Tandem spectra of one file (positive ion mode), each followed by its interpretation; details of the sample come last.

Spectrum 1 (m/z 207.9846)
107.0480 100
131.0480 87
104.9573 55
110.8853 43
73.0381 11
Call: Likely inorganic or metal-containing ion. A better scan would help confirm this. Observed at 0.1 min.

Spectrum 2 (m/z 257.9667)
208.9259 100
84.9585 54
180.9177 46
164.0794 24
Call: Likely inorganic or metal-containing ion. Observed at 0.2 min.

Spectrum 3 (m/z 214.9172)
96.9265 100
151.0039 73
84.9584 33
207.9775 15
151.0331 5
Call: Likely inorganic or metal-containing ion. Observed at 0.5 min.

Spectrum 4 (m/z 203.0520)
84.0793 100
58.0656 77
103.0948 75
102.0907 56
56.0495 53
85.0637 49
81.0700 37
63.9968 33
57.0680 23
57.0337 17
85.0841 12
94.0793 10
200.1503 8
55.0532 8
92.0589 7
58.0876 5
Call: Low-mass fragments fit 57.0337 C3H5O+, 56.0495 C3H6N+. Formula: undetermined. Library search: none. Observed at 0.6 min.

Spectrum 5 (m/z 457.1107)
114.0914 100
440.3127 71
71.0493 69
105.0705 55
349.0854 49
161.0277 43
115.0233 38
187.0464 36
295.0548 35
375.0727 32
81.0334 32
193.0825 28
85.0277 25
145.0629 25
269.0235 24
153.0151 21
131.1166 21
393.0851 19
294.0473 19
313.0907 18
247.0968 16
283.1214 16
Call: Low-mass fragments fit 114.0914 C6H12NO+, 81.0334 C5H5O+, 71.0493 C4H7O+. Formula: undetermined. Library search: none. Observed at 0.6 min.

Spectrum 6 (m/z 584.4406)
584.4406 100 precursor
471.3553 23
114.0908 19 C6H12NO+ (piece *C(=O)CCCCCN)
566.4304 16
358.2691 14 C18H36N3O4+ (piece *NCCCCCC(=O)NCCCCCC(=O)NCCCCCC(=O)O)
227.1756 13 C12H23N2O2+ (piece *C(=O)CCCCCNC(=O)CCCCCN)
322.2476 10 C18H32N3O2+
209.1640 10 C12H21N2O+
454.3257 9 C24H44N3O5+ (piece *CCCCCC(=O)NCCCCCC(=O)NCCCCCC(=O)NCCCCCC(=O)O)
453.3451 8
228.1597 8 C12H22NO3+ (piece *CCCCCC(=O)NCCCCCC(=O)O)
341.2482 7
340.2586 6 C18H34N3O3+ (piece *C(=O)CCCCCNC(=O)CCCCCNC(=O)CCCCCN)
454.3413 6 C28H44N3O2+
249.1109 4
245.1842 4
313.1908 3 C19H25N2O2+
130.0730 3
321.2657 3
549.4164 3
110.0616 3
233.1187 3 C17H15N+•
Call: [M+H]+ of C30H57N5O6, probably NCCCCCC(=O)NCCCCCC(=O)NCCCCCC(=O)NCCCCCC(=O)NCCCCCC(=O)O. Observed at 0.6 min.
Chance of each structure for C30H57N5O6 [M+H]+: NCCCCCC(=O)NCCCCCC(=O)NCCCCCC(=O)NCCCCCC(=O)NCCCCCC(=O)O (0.76); none of these (0.24)

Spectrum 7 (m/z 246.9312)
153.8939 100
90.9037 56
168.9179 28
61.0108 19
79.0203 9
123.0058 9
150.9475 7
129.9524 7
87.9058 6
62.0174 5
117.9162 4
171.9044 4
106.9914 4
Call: Likely inorganic or metal-containing ion. Observed at 0.7 min.

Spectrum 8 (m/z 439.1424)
439.1420 100 precursor
277.0890 73 C9H18NaO8+
206.0343 14
198.9648 10
124.9904 8
278.0899 7
204.9651 6
189.0156 5
290.9059 5
199.0516 5
73.0267 4
333.0610 3
201.0903 3 C13H13O2+
434.8866 3
148.0259 3
Call: Ion formula probably C15H28NaO13+. Observed at 0.7 min.

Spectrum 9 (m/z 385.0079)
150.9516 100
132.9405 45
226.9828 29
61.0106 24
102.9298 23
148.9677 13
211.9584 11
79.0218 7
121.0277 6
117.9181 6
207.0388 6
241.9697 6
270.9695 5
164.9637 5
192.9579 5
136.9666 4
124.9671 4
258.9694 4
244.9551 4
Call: Likely inorganic or metal-containing ion. Observed at 0.8 min.

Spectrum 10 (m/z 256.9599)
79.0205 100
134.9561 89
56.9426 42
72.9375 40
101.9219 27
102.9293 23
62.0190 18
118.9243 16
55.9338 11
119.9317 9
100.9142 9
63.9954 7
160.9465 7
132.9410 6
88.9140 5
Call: Likely inorganic or metal-containing ion. Observed at 0.8 min.

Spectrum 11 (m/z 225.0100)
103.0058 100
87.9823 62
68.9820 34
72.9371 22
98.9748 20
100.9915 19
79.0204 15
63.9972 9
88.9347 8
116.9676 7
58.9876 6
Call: Likely inorganic or metal-containing ion. A better scan would help confirm this. Observed at 0.8 min.

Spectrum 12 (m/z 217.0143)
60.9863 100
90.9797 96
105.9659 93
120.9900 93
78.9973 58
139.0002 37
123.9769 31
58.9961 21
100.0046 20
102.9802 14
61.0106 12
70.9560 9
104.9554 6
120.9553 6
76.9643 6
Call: Likely inorganic or metal-containing ion. Observed at 0.8 min.

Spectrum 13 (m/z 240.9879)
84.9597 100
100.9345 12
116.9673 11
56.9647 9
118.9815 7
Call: Likely inorganic or metal-containing ion. Observed at 1.0 min.

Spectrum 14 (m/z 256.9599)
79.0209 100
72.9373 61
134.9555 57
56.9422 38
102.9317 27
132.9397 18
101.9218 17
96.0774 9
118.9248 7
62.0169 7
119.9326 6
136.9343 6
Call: Likely inorganic or metal-containing ion. Observed at 1.5 min.

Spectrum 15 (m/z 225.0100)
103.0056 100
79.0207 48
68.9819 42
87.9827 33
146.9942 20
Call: Likely inorganic or metal-containing ion. A better scan would help confirm this. Observed at 1.8 min.

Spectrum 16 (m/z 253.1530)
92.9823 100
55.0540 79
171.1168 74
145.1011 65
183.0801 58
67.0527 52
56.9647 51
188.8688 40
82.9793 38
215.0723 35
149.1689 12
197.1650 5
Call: Low-mass fragments fit 145.1011 C11H13+, 55.0540 C4H7+. Formula: undetermined. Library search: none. Observed at 2.0 min.

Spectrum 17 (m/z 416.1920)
135.0794 100 C9H11O+
123.0430 72 C7H7O2+
147.0807 60 C10H11O+
95.0488 59 C6H7O+
185.0935 51
119.0507 46
201.0916 46 C13H13O2+
67.0537 45 C5H7+
273.1134 45
96.0533 45
136.9886 44
135.0419 44
187.0733 44
245.0815 32
171.0053 29
159.0803 29 C11H11O+
207.1026 29
163.0758 28 C10H11O2+
172.0890 26 C12H12O+•
121.1018 26 C9H13+
131.0871 24
201.1232 23
Call: Ion formula probably C19H30NO9+. Another ion of the same compound would help confirm this. Observed at 2.1 min.

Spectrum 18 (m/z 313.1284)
95.0486 100 C6H7O+
107.0859 62 C8H11+
109.0656 61 C7H9O+
107.0488 57 C7H7O+
121.0627 50
133.0996 50
141.0698 42 C11H9+
125.0605 40 C7H9O2+
135.0787 39
163.0408 38
109.1012 34 C8H13+
119.0840 31
91.0548 30 C7H7+
55.0543 29 C4H7+
104.0603 27
174.1036 27 C12H14O+•
162.9521 25
159.1148 25
97.0640 25 C6H9O+
161.0603 24 C10H9O2+
79.0526 23
123.0802 23 C8H11O+
Call: C15H21O7+; most likely C15H20O7 as [M+H]+. No structure assigned. Observed at 2.2 min.

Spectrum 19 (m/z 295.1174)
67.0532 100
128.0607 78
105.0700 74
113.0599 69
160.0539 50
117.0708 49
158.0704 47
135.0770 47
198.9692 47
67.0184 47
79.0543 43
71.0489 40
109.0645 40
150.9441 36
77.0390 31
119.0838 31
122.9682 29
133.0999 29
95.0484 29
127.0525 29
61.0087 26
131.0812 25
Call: C15H19O6+; most likely C15H18O6 as [M+H]+. No structure assigned. Observed at 2.2 min.

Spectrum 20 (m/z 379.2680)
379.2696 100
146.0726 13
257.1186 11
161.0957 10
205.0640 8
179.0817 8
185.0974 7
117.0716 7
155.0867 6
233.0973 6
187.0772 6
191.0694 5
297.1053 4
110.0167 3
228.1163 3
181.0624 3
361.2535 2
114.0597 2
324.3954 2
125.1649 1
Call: The ion is C18H36N4NaO3+. Another ion of the same compound would help confirm this. Observed at 2.3 min.

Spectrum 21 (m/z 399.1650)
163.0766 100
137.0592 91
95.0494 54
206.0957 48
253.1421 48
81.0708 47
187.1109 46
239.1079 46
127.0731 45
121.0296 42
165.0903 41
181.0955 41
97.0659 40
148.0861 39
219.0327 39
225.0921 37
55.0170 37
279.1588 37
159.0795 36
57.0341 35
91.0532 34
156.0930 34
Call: Ion formula probably C19H27O9+. A better scan would help confirm this. Observed at 2.4 min.

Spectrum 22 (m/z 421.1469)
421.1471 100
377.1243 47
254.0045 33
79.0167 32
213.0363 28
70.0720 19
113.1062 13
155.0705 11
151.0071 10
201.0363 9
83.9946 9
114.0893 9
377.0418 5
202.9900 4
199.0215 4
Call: Ion formula probably C19H26NaO9+. Another ion of the same compound would help confirm this. Observed at 2.4 min.

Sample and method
Source: Austrobuxus carunculatus
Preparation in this study: Fruit extracted with ethyl acetate; Agilent 6540 Q-TOF LC-MS/MS, DDA, positive ionisation.
Material: fruit
Method: Agilent 6540 Q-TOF, DDA, positive mode
Extract: ethyl acetate
Title: Austrobuxus carunculatus submission
